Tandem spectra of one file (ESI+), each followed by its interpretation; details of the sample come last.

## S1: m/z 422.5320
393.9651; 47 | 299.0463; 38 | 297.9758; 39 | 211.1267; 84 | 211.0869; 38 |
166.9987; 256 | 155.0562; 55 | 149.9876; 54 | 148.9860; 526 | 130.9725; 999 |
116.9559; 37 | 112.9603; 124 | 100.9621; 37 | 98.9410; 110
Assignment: Likely inorganic or metal-containing ion. (p = 0.80). Retention 37 s.

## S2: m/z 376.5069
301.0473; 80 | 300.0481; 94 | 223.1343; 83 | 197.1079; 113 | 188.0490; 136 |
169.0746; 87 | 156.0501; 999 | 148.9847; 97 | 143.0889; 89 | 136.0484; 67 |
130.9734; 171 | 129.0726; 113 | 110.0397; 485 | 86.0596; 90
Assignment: Likely inorganic or metal-containing ion. A better scan would help confirm this. (p = 0.77). Retention 45 s.

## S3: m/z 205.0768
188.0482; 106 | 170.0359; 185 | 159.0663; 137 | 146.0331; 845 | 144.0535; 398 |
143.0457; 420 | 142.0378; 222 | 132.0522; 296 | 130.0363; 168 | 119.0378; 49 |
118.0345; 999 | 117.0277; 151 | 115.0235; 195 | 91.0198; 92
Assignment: No confident match or formula. Retention 48 s.

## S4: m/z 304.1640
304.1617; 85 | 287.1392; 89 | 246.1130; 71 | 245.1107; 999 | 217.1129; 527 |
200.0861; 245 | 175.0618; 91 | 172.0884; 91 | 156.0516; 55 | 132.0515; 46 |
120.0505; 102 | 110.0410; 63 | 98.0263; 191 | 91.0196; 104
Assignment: Reads as magnesium adduct ion (MgC14H29O3Cl+). A better scan would help confirm this. (p = 0.88). Retention 59 s.

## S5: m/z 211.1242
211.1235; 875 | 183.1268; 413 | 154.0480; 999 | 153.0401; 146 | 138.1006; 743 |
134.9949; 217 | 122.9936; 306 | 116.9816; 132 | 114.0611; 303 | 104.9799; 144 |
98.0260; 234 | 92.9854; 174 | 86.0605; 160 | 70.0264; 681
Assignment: Unassigned. Retention 81 s.

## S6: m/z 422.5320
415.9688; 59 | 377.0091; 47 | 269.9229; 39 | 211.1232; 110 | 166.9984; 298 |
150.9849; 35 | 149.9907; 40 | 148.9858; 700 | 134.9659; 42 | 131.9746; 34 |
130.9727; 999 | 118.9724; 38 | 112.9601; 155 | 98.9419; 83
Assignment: Likely inorganic or metal-containing ion. (p = 0.80). Retention 81 s.

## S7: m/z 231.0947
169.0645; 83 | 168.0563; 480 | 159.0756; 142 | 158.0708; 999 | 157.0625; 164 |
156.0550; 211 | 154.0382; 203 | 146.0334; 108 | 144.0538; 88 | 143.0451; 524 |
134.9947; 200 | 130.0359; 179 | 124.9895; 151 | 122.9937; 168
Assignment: Not annotated. Retention 99 s.

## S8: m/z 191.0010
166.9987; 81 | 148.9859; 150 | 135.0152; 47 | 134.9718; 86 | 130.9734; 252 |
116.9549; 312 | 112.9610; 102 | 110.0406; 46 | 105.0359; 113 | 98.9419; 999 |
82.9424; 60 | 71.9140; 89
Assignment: Likely inorganic or metal-containing ion. (p = 0.80). Retention 105 s.

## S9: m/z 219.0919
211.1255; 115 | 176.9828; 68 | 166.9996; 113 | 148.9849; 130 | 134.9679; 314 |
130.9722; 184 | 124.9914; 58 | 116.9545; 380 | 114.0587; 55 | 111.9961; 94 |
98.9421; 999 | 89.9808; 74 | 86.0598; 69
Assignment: Likely inorganic or metal-containing ion. (p = 0.80). Retention 106 s.

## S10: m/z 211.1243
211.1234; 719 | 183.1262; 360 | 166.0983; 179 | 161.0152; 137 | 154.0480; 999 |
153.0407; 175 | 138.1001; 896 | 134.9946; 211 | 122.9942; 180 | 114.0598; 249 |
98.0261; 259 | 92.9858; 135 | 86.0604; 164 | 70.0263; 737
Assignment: Not annotated. Retention 112 s.

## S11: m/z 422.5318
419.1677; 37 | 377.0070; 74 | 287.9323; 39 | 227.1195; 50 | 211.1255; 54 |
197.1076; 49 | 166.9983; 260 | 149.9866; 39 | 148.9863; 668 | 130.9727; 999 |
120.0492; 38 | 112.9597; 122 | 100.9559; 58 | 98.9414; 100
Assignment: Likely inorganic or metal-containing ion. (p = 0.80). Retention 123 s.

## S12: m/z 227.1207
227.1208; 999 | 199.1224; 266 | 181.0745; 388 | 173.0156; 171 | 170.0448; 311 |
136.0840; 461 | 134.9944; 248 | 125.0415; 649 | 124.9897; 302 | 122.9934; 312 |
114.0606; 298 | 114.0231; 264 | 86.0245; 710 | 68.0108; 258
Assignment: No annotation. Retention 126 s.

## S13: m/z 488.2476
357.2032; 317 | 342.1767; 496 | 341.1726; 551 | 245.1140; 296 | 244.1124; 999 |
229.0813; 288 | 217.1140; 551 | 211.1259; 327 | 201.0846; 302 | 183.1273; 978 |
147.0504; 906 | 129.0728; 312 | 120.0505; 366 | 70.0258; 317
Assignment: No annotation. Retention 135 s.

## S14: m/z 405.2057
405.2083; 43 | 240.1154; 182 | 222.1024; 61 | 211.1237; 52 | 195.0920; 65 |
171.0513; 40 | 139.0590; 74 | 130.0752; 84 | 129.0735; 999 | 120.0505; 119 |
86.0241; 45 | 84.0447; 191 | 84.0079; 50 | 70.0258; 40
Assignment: Reads as magnesium adduct ion (MgC14H34N2O8Na+). (p = 0.58). Retention 136 s.

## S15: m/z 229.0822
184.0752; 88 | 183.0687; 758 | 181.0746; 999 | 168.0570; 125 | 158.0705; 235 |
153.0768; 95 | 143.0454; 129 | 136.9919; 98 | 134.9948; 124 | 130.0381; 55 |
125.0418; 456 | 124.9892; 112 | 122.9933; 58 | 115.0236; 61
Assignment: Fragments with one fitting formula: 153.0768 C6H9N4O+, 143.0454 C5H7N2O3+. Retention 142 s.

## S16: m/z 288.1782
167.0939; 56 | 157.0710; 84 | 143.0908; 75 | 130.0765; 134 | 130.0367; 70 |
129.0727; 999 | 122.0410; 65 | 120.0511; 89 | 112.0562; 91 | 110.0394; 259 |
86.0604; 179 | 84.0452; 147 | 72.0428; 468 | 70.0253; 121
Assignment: Reads as magnesium adduct ion (MgC13H28O5+). (p = 0.64). Retention 143 s.

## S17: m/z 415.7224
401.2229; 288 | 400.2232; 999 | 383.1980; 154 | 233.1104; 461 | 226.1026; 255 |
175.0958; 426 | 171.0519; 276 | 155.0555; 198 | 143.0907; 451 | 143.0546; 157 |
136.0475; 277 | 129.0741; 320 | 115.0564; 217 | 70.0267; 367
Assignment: No confident match or formula. Retention 145 s.

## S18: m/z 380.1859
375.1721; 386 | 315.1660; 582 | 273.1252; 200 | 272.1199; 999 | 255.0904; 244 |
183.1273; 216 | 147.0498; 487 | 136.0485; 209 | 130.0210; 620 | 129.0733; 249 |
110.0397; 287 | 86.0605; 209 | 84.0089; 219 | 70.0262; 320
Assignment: Fragments with one fitting formula: 86.0605 C4H8NO+. Retention 146 s.

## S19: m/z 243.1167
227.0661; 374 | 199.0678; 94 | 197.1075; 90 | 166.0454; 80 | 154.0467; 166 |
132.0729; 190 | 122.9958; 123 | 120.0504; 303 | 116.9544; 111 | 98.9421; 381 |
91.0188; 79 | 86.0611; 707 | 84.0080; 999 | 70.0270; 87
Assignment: Fragments with one fitting formula: 84.0080 C3H2NO2+. Retention 147 s.

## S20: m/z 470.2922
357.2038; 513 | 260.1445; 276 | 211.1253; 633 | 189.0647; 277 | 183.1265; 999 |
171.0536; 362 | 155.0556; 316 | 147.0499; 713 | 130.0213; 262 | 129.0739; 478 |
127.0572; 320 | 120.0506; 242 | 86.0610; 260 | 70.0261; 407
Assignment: Unassigned. Retention 148 s.

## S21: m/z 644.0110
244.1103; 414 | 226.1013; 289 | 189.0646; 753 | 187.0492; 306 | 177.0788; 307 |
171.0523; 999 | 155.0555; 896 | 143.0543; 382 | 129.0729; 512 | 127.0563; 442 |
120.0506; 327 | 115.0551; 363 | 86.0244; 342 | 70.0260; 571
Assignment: No confident match or formula. Retention 150 s.

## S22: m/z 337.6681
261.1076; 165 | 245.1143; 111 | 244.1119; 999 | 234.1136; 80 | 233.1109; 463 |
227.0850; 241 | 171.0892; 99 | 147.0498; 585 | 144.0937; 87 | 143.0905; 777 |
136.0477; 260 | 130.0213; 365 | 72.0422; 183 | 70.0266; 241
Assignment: Not annotated. Retention 152 s.

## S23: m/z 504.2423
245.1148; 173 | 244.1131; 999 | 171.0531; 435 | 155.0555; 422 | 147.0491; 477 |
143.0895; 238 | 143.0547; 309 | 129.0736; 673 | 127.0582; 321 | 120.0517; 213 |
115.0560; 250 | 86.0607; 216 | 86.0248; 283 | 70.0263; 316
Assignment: Unassigned. Retention 153 s.

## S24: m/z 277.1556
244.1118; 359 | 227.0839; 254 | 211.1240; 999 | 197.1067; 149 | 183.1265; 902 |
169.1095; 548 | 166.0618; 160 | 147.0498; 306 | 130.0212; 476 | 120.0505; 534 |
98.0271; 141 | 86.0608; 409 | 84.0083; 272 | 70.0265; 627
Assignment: Fragments with one fitting formula: 84.0083 C3H2NO2+. Retention 157 s.

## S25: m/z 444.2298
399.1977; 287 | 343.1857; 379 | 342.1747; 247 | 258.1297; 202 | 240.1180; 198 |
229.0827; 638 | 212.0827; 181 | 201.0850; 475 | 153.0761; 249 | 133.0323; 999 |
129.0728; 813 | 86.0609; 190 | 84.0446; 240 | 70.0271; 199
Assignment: Fragments with one fitting formula: 153.0761 C5H13O5+, 84.0446 C4H6NO+. Retention 158 s.

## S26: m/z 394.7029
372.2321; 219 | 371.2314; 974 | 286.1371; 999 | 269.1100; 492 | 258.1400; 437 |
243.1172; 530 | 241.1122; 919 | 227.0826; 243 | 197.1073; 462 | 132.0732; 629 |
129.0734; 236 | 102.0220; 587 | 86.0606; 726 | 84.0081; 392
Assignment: Fragments with one fitting formula: 84.0081 C3H2NO2+. Retention 161 s.

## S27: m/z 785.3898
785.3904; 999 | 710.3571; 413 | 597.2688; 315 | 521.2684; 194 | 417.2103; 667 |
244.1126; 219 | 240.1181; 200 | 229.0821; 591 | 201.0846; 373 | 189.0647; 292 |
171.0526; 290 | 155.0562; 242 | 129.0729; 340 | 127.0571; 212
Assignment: Precursor loses C2H5NO2 to 710.3571. Retention 163 s.

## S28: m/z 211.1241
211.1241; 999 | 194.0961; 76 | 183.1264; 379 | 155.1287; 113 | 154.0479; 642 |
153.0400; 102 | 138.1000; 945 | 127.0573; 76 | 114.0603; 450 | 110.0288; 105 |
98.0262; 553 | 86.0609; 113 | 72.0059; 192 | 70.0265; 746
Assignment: Not annotated. Retention 163 s.

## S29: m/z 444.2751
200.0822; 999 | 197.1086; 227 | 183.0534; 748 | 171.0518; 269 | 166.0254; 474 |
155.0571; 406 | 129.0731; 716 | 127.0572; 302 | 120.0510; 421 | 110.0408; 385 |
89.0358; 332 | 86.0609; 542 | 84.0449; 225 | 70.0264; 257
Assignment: Fragments with one fitting formula: 84.0449 C4H6NO+. Retention 164 s.

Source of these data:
Source given for the study: Skin microbe isolates
MS platform: impact HD
Material: culture extract of skin isolate
Setting: human skin isolate
Extract: SPE HLB, 100% MeOH elution
Medium: TSB
Data set: Human Skin Microbiome Isolates
Tags: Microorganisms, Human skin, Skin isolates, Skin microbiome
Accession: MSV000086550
